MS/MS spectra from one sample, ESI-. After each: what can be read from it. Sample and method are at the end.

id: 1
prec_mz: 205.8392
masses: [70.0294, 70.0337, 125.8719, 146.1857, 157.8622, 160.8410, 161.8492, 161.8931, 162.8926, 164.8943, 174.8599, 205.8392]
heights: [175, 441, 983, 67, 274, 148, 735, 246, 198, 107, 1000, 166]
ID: Likely inorganic or metal-containing ion. RT = 2223 s CE 21.5.

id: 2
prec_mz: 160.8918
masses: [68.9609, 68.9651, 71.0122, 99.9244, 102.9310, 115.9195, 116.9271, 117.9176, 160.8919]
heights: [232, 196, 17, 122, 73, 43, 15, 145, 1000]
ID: Likely inorganic or metal-containing ion. RT = 2224 s CE 21.5.

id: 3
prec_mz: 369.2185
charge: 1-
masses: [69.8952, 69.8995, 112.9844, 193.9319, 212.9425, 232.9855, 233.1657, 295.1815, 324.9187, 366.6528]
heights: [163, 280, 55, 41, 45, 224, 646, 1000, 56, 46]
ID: Ranked ion formulas (unconfirmed): C22H29N2O3- 0.74. If right, neutral C22H30N2O3, [M-H]-. Assuming C22H29N2O3-: fragments: 295.1815 C19H23N2O-, 233.1657 C14H21N2O-. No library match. RT = 2225 s CE 21.5.

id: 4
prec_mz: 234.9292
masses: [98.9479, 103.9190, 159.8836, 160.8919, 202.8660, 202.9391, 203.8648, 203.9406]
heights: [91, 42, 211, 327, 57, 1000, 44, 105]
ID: Likely inorganic or metal-containing ion. RT = 2230 s CE 21.5.

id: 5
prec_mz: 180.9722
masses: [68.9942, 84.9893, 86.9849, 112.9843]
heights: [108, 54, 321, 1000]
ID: Likely inorganic or metal-containing ion. RT = 2227 s CE 21.5.

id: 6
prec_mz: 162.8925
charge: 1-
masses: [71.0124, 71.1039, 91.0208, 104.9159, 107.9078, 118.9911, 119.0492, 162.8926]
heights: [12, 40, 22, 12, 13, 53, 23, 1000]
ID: Likely inorganic or metal-containing ion. A better scan would help confirm this. The spectrum may be mixed. RT = 2230 s CE 21.5.

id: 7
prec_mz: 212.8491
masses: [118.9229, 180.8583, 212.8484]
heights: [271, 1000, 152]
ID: Likely inorganic or metal-containing ion. RT = 2227 s CE 21.5.

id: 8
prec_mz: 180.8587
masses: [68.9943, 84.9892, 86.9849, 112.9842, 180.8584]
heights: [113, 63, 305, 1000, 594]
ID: Likely inorganic or metal-containing ion. The spectrum may be mixed. RT = 2223 s CE 21.5.

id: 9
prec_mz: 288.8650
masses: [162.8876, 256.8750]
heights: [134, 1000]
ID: Likely inorganic or metal-containing ion. A better scan would help confirm this. RT = 2227 s CE 21.5.

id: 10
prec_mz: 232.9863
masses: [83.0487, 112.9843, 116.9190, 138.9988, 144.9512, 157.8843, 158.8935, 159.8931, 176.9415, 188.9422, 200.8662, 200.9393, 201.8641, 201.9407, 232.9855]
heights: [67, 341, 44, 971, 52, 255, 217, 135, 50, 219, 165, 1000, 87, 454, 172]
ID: Likely inorganic or metal-containing ion. The spectrum may be mixed. RT = 2226 s CE 21.5.

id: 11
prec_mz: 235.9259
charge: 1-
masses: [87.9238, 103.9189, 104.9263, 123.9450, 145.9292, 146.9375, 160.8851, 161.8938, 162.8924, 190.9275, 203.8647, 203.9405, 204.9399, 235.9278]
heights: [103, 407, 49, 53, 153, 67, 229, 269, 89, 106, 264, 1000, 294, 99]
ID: Likely inorganic or metal-containing ion. RT = 2228 s CE 21.5.

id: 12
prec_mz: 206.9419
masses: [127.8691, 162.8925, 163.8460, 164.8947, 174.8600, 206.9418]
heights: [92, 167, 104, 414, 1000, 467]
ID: Likely inorganic or metal-containing ion. The spectrum may be mixed. RT = 2229 s CE 21.5.

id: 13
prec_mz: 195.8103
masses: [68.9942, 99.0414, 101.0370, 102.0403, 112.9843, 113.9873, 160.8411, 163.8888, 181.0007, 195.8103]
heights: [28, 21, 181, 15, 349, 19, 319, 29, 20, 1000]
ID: Likely inorganic or metal-containing ion. RT = 2225 s CE 21.5.

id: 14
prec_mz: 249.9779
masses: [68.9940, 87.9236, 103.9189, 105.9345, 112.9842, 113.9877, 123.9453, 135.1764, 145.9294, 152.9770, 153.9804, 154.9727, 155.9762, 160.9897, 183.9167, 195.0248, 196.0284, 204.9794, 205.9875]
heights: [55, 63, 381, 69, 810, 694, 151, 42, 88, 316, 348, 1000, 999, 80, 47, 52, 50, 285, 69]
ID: Likely inorganic or metal-containing ion. The spectrum may be mixed. RT = 2230 s CE 21.5.

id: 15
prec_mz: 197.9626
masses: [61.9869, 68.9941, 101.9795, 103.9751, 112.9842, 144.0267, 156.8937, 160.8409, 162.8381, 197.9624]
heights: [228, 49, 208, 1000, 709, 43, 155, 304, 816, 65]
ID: Likely inorganic or metal-containing ion. The spectrum may be mixed. RT = 2225 s CE 21.5.

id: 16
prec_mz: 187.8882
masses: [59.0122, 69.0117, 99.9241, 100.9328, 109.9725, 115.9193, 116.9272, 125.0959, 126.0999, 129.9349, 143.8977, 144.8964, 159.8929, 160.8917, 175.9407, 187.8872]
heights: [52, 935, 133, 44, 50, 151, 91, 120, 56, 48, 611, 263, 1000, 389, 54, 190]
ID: Likely inorganic or metal-containing ion. RT = 2228 s CE 21.5.

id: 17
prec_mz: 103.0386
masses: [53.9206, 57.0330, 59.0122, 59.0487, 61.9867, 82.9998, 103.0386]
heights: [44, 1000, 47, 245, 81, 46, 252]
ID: Precursor loses CO2 to 59.0487, CH2O2 to 57.0330. No confident formula. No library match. RT = 2231 s CE 21.5.

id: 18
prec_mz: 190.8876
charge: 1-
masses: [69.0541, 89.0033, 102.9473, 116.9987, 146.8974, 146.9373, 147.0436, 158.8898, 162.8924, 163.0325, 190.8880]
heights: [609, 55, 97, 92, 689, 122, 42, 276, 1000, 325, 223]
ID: Likely inorganic or metal-containing ion. RT = 2229 s CE 21.5.

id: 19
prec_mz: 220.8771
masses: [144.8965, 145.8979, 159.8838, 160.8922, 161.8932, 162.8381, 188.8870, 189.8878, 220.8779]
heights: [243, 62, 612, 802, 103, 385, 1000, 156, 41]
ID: Likely inorganic or metal-containing ion. RT = 2224 s CE 21.5.

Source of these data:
Source: Solanum lycopersicum
Instrument: Thermo Q Exactive Plus Orbitrap
Study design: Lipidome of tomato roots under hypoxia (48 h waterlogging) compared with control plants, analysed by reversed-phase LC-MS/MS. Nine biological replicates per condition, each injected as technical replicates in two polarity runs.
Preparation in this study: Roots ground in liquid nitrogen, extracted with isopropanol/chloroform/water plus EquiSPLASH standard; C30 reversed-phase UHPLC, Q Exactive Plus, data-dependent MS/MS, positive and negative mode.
Material: roots
Strain: Moneymaker
Extract: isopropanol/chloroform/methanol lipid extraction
Treatment: control (no waterlogging)
Method: C30 reversed phase, negative mode
Dataset: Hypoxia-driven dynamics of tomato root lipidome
